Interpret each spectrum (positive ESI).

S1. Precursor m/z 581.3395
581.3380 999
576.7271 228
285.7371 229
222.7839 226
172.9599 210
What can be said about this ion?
Ion formula probably C29H54KN2O5S+. Another ion of the same compound would help confirm this. tR 203 s. Collision energy 25.

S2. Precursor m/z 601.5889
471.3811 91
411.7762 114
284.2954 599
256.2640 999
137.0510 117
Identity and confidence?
Ranked ion formulas (unconfirmed): C36H77N2O4+ (score 0.51, explains 64%). If C36H77N2O4+: fragment formulas: 284.2954 C18H38NO+, 256.2640 C16H34NO+. tR 273 s. Collision energy 25.

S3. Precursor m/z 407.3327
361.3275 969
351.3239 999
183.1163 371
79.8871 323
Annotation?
Ion formula probably C23H45NNaO3+. The selected precursor is its M+1 isotope peak. The spectrum may be mixed. tR 289 s. Collision energy 25.

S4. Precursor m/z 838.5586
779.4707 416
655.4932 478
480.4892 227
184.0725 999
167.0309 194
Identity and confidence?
Ion formula probably C44H82NNaO10P+. Another ion of the same compound would help confirm this. tR 339 s. Collision energy 25.

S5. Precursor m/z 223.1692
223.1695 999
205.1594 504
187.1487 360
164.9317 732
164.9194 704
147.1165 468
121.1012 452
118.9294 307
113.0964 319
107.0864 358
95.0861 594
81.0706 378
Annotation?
Ion formula probably C14H23O2+. tR 354 s. Collision energy 25.
Annotated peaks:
  81.0706: C6H9+
  95.0861: C7H11+
  107.0864: C8H11+
  113.0964: C7H13O+
  121.1012: C9H13+
  187.1487: C14H19+ loss of 2 H2O
  205.1594: C14H21O+ loss of H2O
  223.1695: C14H23O2+ precursor
Candidates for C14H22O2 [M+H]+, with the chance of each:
  0.17 R-cucujolide V, CC1CCCC=CCC=CCCCC(=O)O1
  0.10 6,10,10-trimethyl-11-oxatricyclo[7.2.1.01,6]dodecan-3-one, CC1(C)OC23CC(=O)CCC2(C)CCC1C3
  0.07 2-ethenyl-2,7,8-trimethyl-1-oxaspiro[4.5]decan-6-one, C=CC1(C)CCC2(CCC(C)C(C)C2=O)O1
  0.04 Norketoagarofuran, CC1(C)OC23CC1CCC2(C)CCCC3=O
  0.03 2,2,5,7,8-pentamethyl-3,4,6,8a-tetrahydrochromen-6-ol, CC1=C(C)C2OC(C)(C)CCC2=C(C)C1O
  0.59 something else

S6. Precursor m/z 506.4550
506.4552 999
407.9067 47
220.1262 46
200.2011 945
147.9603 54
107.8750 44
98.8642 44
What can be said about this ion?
Ion formula probably C30H61NNaO3+. Another ion of the same compound would help confirm this. tR 362 s. Collision energy 25.
Annotated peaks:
  200.2011: C12H26NO+
  506.4552: C30H61NNaO3+ precursor

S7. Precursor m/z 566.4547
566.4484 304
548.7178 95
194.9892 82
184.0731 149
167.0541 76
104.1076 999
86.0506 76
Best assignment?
Likely the lipid LPC O-22:0 (C30H64NO6P, [M+H]+). tR 365 s. Collision energy 25.
Annotated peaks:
  104.1076: C5H14NO+

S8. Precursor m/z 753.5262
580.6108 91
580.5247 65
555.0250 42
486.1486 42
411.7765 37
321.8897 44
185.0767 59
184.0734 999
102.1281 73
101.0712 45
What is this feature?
Ion formula probably C42H75NO8P+. Class: Glycerophospholipids. The selected precursor is its M+1 isotope peak. tR 390 s. Collision energy 25.

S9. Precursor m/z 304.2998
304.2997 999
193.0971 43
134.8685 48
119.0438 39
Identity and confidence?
Ion formula probably C21H38N+. tR 418 s. Collision energy 25.

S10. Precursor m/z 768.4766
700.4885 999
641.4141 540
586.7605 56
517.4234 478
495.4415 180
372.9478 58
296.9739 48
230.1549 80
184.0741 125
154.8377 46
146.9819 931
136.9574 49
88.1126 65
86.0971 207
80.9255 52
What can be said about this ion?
By mass alone: 88.1126 C5H14N+, 86.0971 C5H12N+. tR 420 s. Collision energy 25.

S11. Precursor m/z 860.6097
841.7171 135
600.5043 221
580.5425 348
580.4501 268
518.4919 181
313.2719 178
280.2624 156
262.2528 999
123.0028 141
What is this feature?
Ion formula probably C46H86NO13+. tR 426 s. Collision energy 25.

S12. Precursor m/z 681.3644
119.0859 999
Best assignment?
Ranked ion formulas (unconfirmed): C39H53O10+ (score 0.48, explains 60%). By mass alone: 119.0859 C9H11+. tR 453 s. Collision energy 25.

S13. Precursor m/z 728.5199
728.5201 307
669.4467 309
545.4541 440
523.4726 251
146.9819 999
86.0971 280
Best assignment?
C38H76NNaO8P+; most likely C38H76NO8P as [M+Na]+. No structure assigned. tR 494 s. Collision energy 25.
Annotated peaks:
  86.0971: C5H12N+
  146.9819: C2H5NaO4P+
  523.4726: C31H64NaO4+
  728.5201: C38H76NNaO8P+ precursor

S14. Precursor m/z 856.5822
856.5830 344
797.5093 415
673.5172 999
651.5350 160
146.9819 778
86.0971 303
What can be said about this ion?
A weak lead: PC 40:6, C48H84NO8P, [M+Na]+. tR 514 s. Collision energy 25.
Annotated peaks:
  86.0971: C5H12N+
  146.9819: C2H5NaO4P+
  673.5172: C36H75NaO7P+
  856.5830: C48H84NNaO8P+ precursor

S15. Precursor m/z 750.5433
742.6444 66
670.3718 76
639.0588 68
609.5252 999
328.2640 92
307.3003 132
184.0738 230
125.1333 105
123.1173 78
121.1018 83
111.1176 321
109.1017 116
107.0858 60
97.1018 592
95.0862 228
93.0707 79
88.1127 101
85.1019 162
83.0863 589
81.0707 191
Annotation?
Ion formula C43H77NO7P+; adduct and structure open. Class: Glycerophospholipids. tR 522 s. Collision energy 25.
Annotated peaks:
  81.0707: C6H9+
  83.0863: C6H11+
  85.1019: C6H13+
  88.1127: C5H14N+
  93.0707: C7H9+
  95.0862: C7H11+
  97.1018: C7H13+
  107.0858: C8H11+
  109.1017: C8H13+
  111.1176: C8H15+
  121.1018: C9H13+
  123.1173: C9H15+
  125.1333: C9H17+
  184.0738: C5H15NO4P+
  307.3003: C21H39O+
  328.2640: C22H34NO+

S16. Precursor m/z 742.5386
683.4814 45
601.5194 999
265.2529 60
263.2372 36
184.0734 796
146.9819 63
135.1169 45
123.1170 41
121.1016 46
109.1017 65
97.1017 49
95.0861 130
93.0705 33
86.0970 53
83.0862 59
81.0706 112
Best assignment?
Ion formula C41H77NO8P+; adduct and structure open. tR 542 s. Collision energy 25.
Annotated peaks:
  81.0706: C6H9+
  83.0862: C6H11+
  86.0970: C5H12N+
  95.0861: C7H11+
  97.1017: C7H13+
  109.1017: C8H13+
  121.1016: C9H13+
  123.1170: C9H15+
  135.1169: C10H15+
  184.0734: C5H15NO4P+
  265.2529: C18H33O+

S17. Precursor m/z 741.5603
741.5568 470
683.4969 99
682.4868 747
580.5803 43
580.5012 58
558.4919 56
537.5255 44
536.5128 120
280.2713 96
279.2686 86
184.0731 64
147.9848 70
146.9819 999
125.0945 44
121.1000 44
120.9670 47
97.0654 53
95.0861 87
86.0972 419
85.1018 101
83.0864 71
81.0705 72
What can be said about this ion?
Likely the lipid PC O-32:1 (C40H80NO7P, [M+Na]+). The selected precursor is its M+1 isotope peak. tR 607 s. Collision energy 25.

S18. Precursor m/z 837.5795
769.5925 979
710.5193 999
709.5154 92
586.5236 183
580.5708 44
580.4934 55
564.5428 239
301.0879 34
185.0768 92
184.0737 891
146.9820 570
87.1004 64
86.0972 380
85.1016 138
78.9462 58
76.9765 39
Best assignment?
By mass alone: 86.0972 C5H12N+, 85.1016 C6H13+. tR 615 s. Collision energy 25.

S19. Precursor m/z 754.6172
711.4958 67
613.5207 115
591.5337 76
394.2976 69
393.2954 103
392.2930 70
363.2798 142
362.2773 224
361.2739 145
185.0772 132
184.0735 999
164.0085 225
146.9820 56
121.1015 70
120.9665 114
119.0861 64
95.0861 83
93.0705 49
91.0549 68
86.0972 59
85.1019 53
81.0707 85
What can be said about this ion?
By mass alone: 121.1015 C9H13+, 119.0861 C9H11+, 95.0861 C7H11+, 91.0549 C7H7+, 86.0972 C5H12N+, 85.1019 C6H13+, 81.0707 C6H9+. The spectrum may be mixed. tR 621 s. Collision energy 25.

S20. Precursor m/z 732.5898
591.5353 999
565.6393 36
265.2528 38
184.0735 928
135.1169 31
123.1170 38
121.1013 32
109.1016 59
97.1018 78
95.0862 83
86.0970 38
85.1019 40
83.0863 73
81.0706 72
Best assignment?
Ion formula probably C41H83NO7P+. The spectrum may be mixed. tR 623 s. Collision energy 25.

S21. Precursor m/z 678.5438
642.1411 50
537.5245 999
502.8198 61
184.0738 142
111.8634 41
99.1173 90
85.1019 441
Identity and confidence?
Ion formula C37H77NO7P+; adduct and structure open. tR 629 s. Collision energy 25.

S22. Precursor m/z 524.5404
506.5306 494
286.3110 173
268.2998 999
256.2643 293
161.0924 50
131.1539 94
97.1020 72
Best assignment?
C34H70NO2+; most likely C34H69NO2 as [M+H]+. No structure assigned. tR 638 s. Collision energy 25.

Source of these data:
Species: Homo sapiens
Mass spectrometer: Thermo Q Exactive Orbitrap
Genotype: STBD1 knockdown (shSTBD1)
Method: positive ion mode
Material: renal cancer cells
Strain: RCC4
Medium: DMEM with 10% fetal bovine serum
Extract: methanol-chloroform lipid extraction
Project: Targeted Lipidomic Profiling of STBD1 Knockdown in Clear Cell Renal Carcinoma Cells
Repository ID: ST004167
